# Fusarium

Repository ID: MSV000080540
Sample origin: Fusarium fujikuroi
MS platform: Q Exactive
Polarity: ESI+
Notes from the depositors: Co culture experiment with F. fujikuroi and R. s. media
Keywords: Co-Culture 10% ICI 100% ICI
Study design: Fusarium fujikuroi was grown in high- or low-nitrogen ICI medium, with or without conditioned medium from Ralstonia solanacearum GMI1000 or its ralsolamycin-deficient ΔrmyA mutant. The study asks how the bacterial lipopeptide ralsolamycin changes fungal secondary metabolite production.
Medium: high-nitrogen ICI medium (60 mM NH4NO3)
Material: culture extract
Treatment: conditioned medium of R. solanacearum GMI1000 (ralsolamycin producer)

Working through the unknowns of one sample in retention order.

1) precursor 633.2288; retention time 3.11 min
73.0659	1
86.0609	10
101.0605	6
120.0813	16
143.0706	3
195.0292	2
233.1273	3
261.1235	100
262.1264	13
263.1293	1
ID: Low-mass fragments fit 120.0813 C8H10N+, 101.0605 C5H9O2+, 86.0609 C4H8NO+.

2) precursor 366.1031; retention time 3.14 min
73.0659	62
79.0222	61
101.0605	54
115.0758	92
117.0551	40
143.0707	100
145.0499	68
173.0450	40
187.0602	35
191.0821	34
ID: Low-mass fragments fit 117.0551 C5H9O3+, 115.0758 C6H11O2+, 101.0605 C5H9O2+.

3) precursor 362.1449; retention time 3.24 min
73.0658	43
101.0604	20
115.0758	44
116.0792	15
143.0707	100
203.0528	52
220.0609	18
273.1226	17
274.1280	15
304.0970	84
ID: Low-mass fragments fit 115.0758 C6H11O2+, 101.0604 C5H9O2+.

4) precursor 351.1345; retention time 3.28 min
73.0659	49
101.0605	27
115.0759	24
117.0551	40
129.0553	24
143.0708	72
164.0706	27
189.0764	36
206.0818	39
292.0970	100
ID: Low-mass fragments fit 129.0553 C6H9O3+, 117.0551 C5H9O3+, 115.0759 C6H11O2+, 101.0605 C5H9O2+.

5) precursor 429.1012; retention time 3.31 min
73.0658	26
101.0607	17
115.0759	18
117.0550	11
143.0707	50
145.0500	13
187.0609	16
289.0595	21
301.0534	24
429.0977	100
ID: Low-mass fragments fit 117.0550 C5H9O3+, 115.0759 C6H11O2+, 101.0607 C5H9O2+.

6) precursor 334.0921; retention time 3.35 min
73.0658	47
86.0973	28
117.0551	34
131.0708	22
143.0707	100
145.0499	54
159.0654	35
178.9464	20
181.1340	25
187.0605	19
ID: Tentative composition C16H16NO7+.
Fragment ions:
  m/z 73.0658 C4H9O+
  m/z 117.0551 C5H9O3+
  m/z 131.0708 C6H11O3+
  m/z 145.0499 C6H9O4+
  m/z 159.0654 C7H11O4+
  m/z 187.0605 C8H11O5+

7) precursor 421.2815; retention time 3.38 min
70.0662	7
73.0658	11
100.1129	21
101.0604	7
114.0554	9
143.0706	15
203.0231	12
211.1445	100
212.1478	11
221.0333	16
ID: Tentative composition C22H37N4O4+.
Fragment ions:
  m/z 70.0662 C4H8N+
  m/z 73.0658 C4H9O+
  m/z 100.1129 C6H14N+
  m/z 101.0604 C5H9O2+
  m/z 114.0554 C5H8NO2+
  m/z 211.1445 C11H19N2O2+

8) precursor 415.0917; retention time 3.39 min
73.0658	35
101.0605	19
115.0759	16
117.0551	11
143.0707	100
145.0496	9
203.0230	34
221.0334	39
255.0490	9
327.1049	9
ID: Low-mass fragments fit 117.0551 C5H9O3+, 115.0759 C6H11O2+, 101.0605 C5H9O2+.

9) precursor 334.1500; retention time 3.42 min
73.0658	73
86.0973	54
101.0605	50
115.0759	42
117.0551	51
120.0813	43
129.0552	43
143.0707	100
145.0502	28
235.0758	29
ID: Low-mass fragments fit 145.0502 C6H9O4+, 129.0552 C6H9O3+, 120.0813 C8H10N+, 117.0551 C5H9O3+, 115.0759 C6H11O2+, 101.0605 C5H9O2+, 86.0973 C5H12N+.

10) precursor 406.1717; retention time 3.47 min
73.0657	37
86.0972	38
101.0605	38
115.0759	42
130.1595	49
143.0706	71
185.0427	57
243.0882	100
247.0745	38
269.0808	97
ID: Low-mass fragments fit 130.1595 C8H20N+, 115.0759 C6H11O2+, 101.0605 C5H9O2+, 86.0972 C5H12N+, 73.0657 C4H9O+.

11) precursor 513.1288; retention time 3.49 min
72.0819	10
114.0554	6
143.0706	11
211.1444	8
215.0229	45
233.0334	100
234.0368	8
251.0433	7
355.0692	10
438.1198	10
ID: Low-mass fragments fit 114.0554 C5H8NO2+. Candidate ion formulas, none certain: C28H21N2O8+ 0.18.

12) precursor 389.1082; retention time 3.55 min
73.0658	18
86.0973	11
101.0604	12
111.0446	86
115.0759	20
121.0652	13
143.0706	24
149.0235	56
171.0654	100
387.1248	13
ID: Low-mass fragments fit 121.0652 C8H9O+, 115.0759 C6H11O2+, 111.0446 C6H7O2+, 101.0604 C5H9O2+, 86.0973 C5H12N+. Candidate ion formulas, none certain: C17H17N4O7+ 0.32.

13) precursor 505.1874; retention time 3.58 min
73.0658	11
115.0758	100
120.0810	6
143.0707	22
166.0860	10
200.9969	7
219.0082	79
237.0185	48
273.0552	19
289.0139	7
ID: Low-mass fragments fit 120.0810 C8H10N+, 115.0758 C6H11O2+.

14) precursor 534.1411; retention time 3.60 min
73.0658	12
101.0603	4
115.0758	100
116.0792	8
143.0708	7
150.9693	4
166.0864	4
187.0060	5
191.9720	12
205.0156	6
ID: Low-mass fragments fit 115.0758 C6H11O2+.

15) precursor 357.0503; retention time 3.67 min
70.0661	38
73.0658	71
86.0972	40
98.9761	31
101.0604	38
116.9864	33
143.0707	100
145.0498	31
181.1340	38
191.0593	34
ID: Low-mass fragments fit 101.0604 C5H9O2+, 86.0972 C5H12N+.
